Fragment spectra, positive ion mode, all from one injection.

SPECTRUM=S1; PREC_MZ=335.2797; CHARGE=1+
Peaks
81.0702, 29% (C6H9+)
83.0858, 22% (C6H11+)
89.0599, 100%
95.0857, 38% (C7H11+)
97.1014, 23% (C7H13+)
107.0705, 22% (C4H11O3+)
107.0857, 27% (C8H11+)
109.1014, 32% (C8H13+)
117.0548, 77% (C5H9O3+)
117.0912, 25% (C6H13O2+)
119.0858, 21% (C9H11+)
121.1013, 25% (C9H13+)
133.0862, 22%
285.1857, 22%
$$$$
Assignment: Ion C18H39O5+, likely [M+H]+ of C18H38O5; structure open. Likely class: Organooxygen compounds. This scan alone may not settle the call. Observed at 617 s.
Chance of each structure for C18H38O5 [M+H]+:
- 2-[2-[2-(2-decoxyethoxy)ethoxy]ethoxy]ethanol, CCCCCCCCCCOCCOCCOCCOCCO 0.40
- 2-[2-[2-[2-(3-methylnonoxy)ethoxy]ethoxy]ethoxy]ethanol, CCCCCCC(C)CCOCCOCCOCCOCCO 0.04
- other 0.56

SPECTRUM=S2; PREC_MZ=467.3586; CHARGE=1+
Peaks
81.0702, 6% (C6H9+)
83.0858, 11% (C6H11+)
85.1015, 41% (C6H13+)
87.0443, 4% (C4H7O2+)
89.0599, 100% (C4H9O2+)
95.0858, 7% (C7H11+)
99.1171, 4% (C7H15+)
107.0856, 4% (C8H11+)
109.1014, 5% (C8H13+)
117.0911, 5% (C6H13O2+)
121.1013, 4% (C9H13+)
133.0862, 54%
141.1641, 4%
177.1126, 12% (C8H17O4+)
$$$$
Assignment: Ion formula probably C24H51O8+. The call may need more than this one scan. Observed at 608 s.
Chance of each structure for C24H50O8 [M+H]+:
- CCCCCCCCCCOCCOCCOCCOCCOCCOCCOCCO 0.20
- other 0.80

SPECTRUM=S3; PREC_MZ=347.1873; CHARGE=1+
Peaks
81.0702, 11% (C6H9+)
95.0857, 15% (C7H11+)
107.0857, 10% (C8H11+)
109.1014, 11% (C8H13+)
119.0606, 10% (C7H7N2+)
119.0857, 7% (C9H11+)
121.1014, 9% (C9H13+)
133.1015, 9%
265.1089, 100% (C15H13N4O+ (loss of C6H10))
269.1902, 8%
297.1854, 10%
315.1961, 8%
329.2108, 9%
347.1865, 87% (C21H23N4O+ (precursor))
$$$$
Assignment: Ion C21H23N4O+, likely [M+H]+ of C21H22N4O; structure open. This scan alone may not settle the call. Observed at 615 s.

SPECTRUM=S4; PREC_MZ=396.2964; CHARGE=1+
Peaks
85.1014, 2%
89.0599, 26% (C4H9O2+)
103.0755, 6% (C5H11O2+)
117.0548, 100% (C5H9O3+)
133.0861, 13%
157.1590, 2%
161.0811, 8% (C7H13O4+)
201.1851, 4% (C12H25O2+ (loss of C7H17NO5))
239.1494, 5% (C10H23O6+ (loss of C9H19NO))
245.2115, 2%
267.1443, 8% (C11H23O7+ (loss of C8H19N))
396.2982, 2% (C19H42NO7+ (precursor))
$$$$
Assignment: [M+NH4]+ of C19H38O7; a weak lead is CCCCCCCCOCCOCCOCCOCCOCC(=O)OC or something close to it. Likely class: Carboxylic acids and derivatives. Observed at 613 s.
Chance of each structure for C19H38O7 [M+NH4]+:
- CCCCCCCCOCCOCCOCCOCCOCC(=O)OC 0.35
- other 0.65

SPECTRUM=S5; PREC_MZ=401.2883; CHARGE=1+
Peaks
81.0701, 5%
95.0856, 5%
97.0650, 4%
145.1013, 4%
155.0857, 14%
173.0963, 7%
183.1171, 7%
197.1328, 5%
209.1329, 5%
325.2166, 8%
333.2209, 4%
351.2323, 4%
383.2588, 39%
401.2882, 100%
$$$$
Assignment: The ion is C20H42NaO6+. Another ion of the same compound would help confirm this. Observed at 610 s.

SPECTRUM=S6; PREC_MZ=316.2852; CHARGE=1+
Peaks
88.0759, 100% (C4H10NO+)
95.0857, 2%
106.0865, 23% (C4H12NO2+)
242.1543, 6%
255.2324, 50% (C16H31O2+ (loss of C2H7NO))
284.1649, 3%
298.1866, 2%
316.2854, 33% (C18H38NO3+ (precursor))
$$$$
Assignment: Likely N,N-bis(2-hydroxyethyl)tetradecanamide, CCCCCCCCCCCCCC(=O)N(CCO)CCO or a close isomer (C18H37NO3, [M+H]+). Likely class: Fatty Acyls. Observed at 611 s.
Chance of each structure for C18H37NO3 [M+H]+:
- N,N-bis(2-hydroxyethyl)tetradecanamide, CCCCCCCCCCCCCC(=O)N(CCO)CCO 0.71
- other 0.29

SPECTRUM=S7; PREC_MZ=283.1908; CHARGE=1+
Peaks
81.0702, 61% (C6H9+)
95.0857, 100% (C7H11+ (loss of C9H16O4))
107.0857, 58% (C8H11+ (loss of C8H16O4))
109.1014, 92% (C8H13+ (loss of C8H14O4))
121.1014, 64% (C9H13+ (loss of C7H14O4))
123.1170, 55% (C9H15+ (loss of C7H12O4))
135.1170, 45% (C10H15+ (loss of C6H12O4))
163.1485, 72% (C12H19+ (loss of C4H8O4))
187.1484, 48% (C14H19+ (loss of C2H8O4))
205.1591, 68% (C14H21O+ (loss of C2H6O3))
223.1122, 77%
233.1542, 64% (C15H21O2+ (loss of CH6O2))
251.1063, 46%
251.1647, 47% (C15H23O3+ (loss of CH4O))
$$$$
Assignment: Ion C16H27O4+, likely [M+H]+ of C16H26O4; structure open. Observed at 607 s.

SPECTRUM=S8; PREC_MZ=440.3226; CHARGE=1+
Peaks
83.0858, 5% (C6H11+)
85.1015, 21% (C6H13+)
87.0443, 6% (C4H7O2+)
89.0600, 100% (C4H9O2+)
95.0857, 4% (C7H11+)
97.1014, 4% (C7H13+)
117.0549, 64% (C5H9O3+)
117.0912, 4%
133.0862, 58%
161.0815, 6% (C7H13O4+)
177.1126, 18% (C8H17O4+)
239.1492, 4%
283.1758, 27% (C12H27O7+ (loss of C9H19NO))
423.3339, 11%
$$$$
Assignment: [M+NH4]+ of C21H42O8; a weak lead is CCCCCCCCOCCOCCOCCOCCOCCOCC(=O)OC or something close to it. Likely class: Carboxylic acids and derivatives. Observed at 613 s.
Chance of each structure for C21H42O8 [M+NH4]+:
- CCCCCCCCOCCOCCOCCOCCOCCOCC(=O)OC 0.34
- other 0.66

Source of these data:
Source given for the study: environmental samples
Mass spectrometer: Q Exactive
Preparation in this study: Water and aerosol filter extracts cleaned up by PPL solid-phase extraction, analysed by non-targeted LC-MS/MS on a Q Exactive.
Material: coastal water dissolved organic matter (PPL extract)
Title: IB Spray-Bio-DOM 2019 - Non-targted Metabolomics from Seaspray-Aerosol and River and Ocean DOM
